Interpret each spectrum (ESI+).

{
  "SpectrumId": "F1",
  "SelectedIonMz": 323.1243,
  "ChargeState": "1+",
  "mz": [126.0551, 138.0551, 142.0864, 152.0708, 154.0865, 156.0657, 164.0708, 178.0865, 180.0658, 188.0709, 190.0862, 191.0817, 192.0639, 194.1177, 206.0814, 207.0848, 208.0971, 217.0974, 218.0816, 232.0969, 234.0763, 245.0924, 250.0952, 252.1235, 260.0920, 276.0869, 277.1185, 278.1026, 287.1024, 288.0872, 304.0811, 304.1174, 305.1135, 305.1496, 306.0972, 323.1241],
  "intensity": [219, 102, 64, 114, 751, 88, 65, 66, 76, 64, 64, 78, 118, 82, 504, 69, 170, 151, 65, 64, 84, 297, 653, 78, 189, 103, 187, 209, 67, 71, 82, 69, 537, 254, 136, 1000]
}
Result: Mass differences fit NH3 to 306.0972, H2O to 305.1135, CH3NO to 278.1026, CH2O2 to 277.1185. Peaks explained: 305.1135 C15H17N2O5+, 154.0865 C8H12NO2+. Ion C15H19N2O6+, likely [M+H]+ of C15H18N2O6; structure open. Observed at 2.1 min.
Chance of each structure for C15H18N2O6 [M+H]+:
26% Dietziamide B, CC=C1NC(=O)C(C(C2=C(O)C(=CC)NC2=O)C(O)CO)=C1O
74% not listed

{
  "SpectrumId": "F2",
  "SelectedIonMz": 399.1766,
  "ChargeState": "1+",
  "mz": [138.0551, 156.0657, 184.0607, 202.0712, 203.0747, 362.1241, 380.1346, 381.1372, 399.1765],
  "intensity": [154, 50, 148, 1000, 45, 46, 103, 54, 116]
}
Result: Assigned ions: 202.0712 C8H12NO5+, 184.0607 C8H10NO4+, 138.0551 C7H8NO2+. Ion formula probably C18H27N2O8+. Observed at 2.0 min.

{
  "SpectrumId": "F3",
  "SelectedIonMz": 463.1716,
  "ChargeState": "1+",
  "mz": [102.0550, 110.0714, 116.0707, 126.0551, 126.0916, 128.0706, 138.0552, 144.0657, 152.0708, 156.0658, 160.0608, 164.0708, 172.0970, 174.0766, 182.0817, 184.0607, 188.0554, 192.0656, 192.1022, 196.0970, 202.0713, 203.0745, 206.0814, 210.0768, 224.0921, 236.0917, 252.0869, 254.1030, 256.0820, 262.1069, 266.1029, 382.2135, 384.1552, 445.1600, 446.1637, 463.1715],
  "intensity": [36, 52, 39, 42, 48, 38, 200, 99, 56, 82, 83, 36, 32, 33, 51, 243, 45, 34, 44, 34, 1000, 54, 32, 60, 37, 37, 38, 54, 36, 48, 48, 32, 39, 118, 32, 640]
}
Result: Mass differences fit H2O to 445.1600. Ion formula probably C17H32N2NaO9S+. Another ion of the same compound would help confirm this. Observed at 1.9 min.

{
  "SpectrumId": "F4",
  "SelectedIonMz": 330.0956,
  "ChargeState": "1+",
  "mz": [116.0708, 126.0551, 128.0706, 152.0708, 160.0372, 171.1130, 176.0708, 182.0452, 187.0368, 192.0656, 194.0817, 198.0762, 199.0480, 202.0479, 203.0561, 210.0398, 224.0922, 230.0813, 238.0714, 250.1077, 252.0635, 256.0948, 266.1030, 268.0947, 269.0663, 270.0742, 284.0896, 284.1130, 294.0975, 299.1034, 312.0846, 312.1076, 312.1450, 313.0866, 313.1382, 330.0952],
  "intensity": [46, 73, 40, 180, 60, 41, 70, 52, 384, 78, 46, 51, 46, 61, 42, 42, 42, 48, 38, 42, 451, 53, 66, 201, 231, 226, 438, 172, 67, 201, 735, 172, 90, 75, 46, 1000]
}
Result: Mass differences fit H2O to 312.0846, CH2O2 to 284.0896, C2H4O2 to 270.0742. Small ions: 171.1130 C8H15N2O2+, 152.0708 C8H10NO2+, 128.0706 C6H10NO2+, 116.0708 C5H10NO2+. Formula candidates: C15H17NNaO6+ (score 0.43, explains 78%); C10H21NO9P+ (score 0.37, explains 68%); C12H21KNO7+ (score 0.19, explains 72%). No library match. Observed at 2.0 min.

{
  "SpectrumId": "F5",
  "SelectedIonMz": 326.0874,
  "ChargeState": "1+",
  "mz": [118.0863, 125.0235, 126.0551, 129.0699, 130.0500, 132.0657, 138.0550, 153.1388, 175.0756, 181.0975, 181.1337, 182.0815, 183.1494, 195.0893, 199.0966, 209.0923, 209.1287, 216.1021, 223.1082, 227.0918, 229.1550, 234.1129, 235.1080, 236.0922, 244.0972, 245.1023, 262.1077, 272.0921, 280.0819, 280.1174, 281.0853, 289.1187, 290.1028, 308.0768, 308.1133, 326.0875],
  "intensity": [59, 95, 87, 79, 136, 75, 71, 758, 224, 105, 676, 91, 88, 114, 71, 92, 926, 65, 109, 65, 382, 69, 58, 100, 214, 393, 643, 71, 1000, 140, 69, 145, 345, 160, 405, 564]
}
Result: Mass differences fit H2O to 308.0768, CH2O2 to 280.0819. Ion formula C14H16NO8+; adduct and structure open. This scan alone may not settle the call. Observed at 1.7 min.

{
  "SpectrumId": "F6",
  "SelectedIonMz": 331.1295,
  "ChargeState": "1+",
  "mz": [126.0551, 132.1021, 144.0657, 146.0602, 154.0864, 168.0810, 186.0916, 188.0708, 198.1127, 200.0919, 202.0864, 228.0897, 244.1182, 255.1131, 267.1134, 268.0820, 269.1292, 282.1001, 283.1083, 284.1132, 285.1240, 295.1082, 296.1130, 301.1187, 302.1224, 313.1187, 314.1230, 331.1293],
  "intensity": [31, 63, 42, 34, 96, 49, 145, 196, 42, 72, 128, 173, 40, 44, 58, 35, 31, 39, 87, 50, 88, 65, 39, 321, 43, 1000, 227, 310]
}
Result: Mass differences fit H2O to 313.1187, CH2O to 301.1187, C5H7NO3 to 202.0864. Peaks explained: 313.1187 C17H17N2O4+, 301.1187 C16H17N2O4+, 202.0864 C12H12NO2+, 188.0708 C11H10NO2+, 186.0916 C12H12NO+, 154.0864 C8H12NO2+. Ion formula probably C17H19N2O5+. Observed at 2.1 min.

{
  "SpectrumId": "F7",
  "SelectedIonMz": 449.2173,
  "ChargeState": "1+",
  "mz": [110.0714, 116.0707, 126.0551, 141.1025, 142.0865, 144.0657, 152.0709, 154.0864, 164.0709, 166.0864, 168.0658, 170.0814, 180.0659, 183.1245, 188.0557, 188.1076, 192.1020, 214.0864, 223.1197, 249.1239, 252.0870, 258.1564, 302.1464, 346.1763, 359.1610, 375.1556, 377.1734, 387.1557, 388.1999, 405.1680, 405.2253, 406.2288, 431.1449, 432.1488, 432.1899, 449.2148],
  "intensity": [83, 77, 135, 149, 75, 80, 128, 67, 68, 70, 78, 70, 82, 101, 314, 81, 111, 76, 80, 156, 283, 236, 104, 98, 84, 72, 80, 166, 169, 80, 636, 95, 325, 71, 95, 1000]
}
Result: Mass differences fit NH3 to 432.1899. Small ions: 168.0658 C8H10NO3+, 152.0709 C8H10NO2+, 144.0657 C6H10NO3+, 141.1025 C7H13N2O+, 110.0714 C5H8N3+. No formula scored well. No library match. Observed at 1.8 min.

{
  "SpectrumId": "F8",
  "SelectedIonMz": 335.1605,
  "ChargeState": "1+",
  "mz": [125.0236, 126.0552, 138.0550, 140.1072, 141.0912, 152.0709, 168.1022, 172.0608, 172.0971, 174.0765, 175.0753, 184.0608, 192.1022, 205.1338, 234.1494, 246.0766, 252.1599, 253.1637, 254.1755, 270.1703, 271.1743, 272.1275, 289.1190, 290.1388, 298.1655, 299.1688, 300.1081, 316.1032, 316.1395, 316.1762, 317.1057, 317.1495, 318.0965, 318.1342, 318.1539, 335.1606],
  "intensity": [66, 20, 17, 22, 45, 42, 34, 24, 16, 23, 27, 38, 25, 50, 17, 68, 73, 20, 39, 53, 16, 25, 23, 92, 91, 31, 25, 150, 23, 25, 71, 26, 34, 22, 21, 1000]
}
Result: Mass differences fit NH3 to 318.1342, H2O to 317.1495, CH3NO to 290.1388, C2H6O to 289.1190. Small ions: 172.0608 C7H10NO4+, 168.1022 C9H14NO2+, 152.0709 C8H10NO2+, 141.0912 C8H13O2+, 125.0236 C6H5O3+. No formula scored well. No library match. Observed at 1.8 min.

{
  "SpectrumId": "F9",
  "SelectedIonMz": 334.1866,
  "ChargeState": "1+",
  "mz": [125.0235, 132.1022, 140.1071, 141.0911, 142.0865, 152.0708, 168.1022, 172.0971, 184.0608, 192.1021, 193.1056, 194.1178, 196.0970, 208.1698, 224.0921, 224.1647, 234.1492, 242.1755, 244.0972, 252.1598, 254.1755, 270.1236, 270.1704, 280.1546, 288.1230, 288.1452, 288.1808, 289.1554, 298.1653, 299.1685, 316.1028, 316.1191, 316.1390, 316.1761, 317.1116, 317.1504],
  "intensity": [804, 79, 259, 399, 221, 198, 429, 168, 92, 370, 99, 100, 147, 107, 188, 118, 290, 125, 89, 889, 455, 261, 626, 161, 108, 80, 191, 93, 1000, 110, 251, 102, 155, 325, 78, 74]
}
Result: Mass differences fit H2O to 316.1761, 2 H2O to 298.1653, CH2O2 to 288.1808, CH2O2 + H2O to 270.1704. Ion formula probably C15H28NO7+. Observed at 1.9 min.

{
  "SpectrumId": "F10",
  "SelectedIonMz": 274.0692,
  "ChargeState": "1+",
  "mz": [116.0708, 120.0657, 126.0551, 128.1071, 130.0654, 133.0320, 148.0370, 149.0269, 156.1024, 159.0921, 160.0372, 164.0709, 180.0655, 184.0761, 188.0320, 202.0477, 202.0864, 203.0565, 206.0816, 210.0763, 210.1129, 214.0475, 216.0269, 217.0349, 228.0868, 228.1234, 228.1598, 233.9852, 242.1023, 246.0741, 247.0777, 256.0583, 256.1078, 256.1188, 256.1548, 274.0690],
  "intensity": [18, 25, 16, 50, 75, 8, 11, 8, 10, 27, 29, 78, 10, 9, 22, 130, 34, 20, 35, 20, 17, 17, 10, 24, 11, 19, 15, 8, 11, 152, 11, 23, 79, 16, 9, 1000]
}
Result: Mass differences fit H2O to 256.0583, CO to 246.0741, C2H4O2 to 214.0475. Fragment formulas: 246.0741 C11H13NNaO4+, 202.0477 C9H9NNaO3+, 164.0709 C9H10NO2+. Ion formula probably C12H13NNaO5+. Observed at 1.8 min.

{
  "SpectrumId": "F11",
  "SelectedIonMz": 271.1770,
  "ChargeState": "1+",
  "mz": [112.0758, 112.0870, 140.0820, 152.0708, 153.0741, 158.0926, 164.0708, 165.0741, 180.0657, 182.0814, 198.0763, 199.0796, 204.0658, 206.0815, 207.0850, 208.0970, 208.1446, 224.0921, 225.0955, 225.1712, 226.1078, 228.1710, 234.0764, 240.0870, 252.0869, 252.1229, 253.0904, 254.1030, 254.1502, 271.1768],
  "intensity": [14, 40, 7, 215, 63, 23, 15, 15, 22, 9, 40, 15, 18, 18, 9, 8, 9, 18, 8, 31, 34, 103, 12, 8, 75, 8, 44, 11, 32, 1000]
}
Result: Mass differences fit NH3 to 254.1502, HNCO to 228.1710, CH2O2 to 225.1712. Small ions: 158.0926 C6H12N3O2+, 152.0708 C8H10NO2+, 112.0870 C5H10N3+, 112.0758 C6H10NO+. No formula scored well. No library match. Observed at 1.7 min.

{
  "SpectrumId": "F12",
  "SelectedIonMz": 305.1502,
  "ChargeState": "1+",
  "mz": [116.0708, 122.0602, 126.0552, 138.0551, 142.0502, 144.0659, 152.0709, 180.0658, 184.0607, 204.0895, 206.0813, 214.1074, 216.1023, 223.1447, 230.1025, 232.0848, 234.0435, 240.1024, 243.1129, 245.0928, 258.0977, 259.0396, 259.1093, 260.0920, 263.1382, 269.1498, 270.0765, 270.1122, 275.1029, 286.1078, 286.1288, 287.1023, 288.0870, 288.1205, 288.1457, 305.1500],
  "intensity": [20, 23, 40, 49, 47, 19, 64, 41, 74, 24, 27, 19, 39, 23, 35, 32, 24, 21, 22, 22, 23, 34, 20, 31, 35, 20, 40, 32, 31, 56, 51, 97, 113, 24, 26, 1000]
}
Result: Mass differences fit H2O + NH3 to 270.1122, C2H7N to 260.0920, C2H6O to 259.1093. Ion formula probably C16H21N2O4+. This scan alone may not settle the call. Observed at 1.7 min.

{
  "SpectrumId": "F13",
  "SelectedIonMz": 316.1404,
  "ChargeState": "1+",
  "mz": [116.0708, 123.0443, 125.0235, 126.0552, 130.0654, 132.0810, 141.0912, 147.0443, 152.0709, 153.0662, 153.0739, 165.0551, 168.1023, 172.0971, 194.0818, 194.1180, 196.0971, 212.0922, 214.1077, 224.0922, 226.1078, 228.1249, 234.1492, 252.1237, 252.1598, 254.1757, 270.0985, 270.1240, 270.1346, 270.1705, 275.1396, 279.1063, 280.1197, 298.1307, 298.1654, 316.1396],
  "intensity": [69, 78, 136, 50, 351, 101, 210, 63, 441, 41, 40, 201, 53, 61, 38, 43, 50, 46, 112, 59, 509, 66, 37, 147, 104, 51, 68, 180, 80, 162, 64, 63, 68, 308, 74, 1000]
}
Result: Mass differences fit H2O to 298.1307, CH2O2 to 270.1346, C2H6O to 270.0985, CH2O2 + H2O to 252.1237. Peaks explained: 298.1307 C15H16N5O2+, 152.0709 C8H10NO2+, 141.0912 C8H13O2+, 130.0654 C9H8N+. Ion C15H18N5O3+, likely [M+H]+ of C15H17N5O3; structure open. Observed at 1.9 min.

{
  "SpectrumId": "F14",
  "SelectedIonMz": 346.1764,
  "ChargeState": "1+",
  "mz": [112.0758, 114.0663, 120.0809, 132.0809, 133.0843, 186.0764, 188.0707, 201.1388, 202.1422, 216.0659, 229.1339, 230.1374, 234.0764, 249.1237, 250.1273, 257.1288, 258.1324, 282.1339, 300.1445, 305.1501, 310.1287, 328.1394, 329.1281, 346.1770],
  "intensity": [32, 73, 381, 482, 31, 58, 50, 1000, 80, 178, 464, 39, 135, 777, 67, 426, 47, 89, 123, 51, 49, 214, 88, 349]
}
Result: Small ions: 132.0809 C9H10N+, 120.0809 C8H10N+, 114.0663 C4H8N3O+. Commonly read as 120.0809 (phenylalanine immonium), though other structures fit. Formula candidates: C18H24N3O4+ (score 0.48, explains 72%). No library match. Observed at 2.1 min.

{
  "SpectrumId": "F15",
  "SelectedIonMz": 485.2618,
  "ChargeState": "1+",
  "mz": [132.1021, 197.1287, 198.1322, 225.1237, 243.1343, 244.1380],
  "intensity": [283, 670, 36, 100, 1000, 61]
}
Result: Peaks explained: 243.1343 C11H19N2O4+, 225.1237 C11H17N2O3+, 197.1287 C10H17N2O2+, 132.1021 C6H14NO2+. Ion formula probably C22H37N4O8+. Observed at 2.2 min.

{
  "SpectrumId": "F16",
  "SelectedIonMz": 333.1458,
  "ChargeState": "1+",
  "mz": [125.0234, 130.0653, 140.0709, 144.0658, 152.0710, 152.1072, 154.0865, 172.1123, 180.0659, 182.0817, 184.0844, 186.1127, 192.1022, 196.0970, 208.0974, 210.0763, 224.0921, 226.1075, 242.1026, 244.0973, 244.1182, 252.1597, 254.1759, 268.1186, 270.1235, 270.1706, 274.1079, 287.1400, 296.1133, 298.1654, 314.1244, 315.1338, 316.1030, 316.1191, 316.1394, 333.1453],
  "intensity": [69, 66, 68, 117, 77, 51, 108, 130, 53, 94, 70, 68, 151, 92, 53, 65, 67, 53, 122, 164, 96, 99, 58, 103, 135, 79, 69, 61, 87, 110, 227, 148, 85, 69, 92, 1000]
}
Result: Mass differences fit NH3 to 316.1191, CH2O2 to 287.1400, C8H13NO5 to 130.0653. Small ions: 172.1123 C12H14N+, 154.0865 C8H12NO2+, 152.0710 C8H10NO2+, 144.0658 C6H10NO3+, 125.0234 C6H5O3+. No formula scored well. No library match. Observed at 1.9 min.

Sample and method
Organism or sample type: Herbiconiux sp. YR403
Acquired on: Q Exactive
Preparation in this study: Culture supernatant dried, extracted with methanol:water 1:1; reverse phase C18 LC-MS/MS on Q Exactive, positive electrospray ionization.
Run details: extract: methanol-water (1:1); medium: R2A; strain: Herbiconiux sp. YR403; method: C18 reverse phase, positive mode, Q Exactive; material: culture supernatant
Study: Populus trees 153 microbial isolates
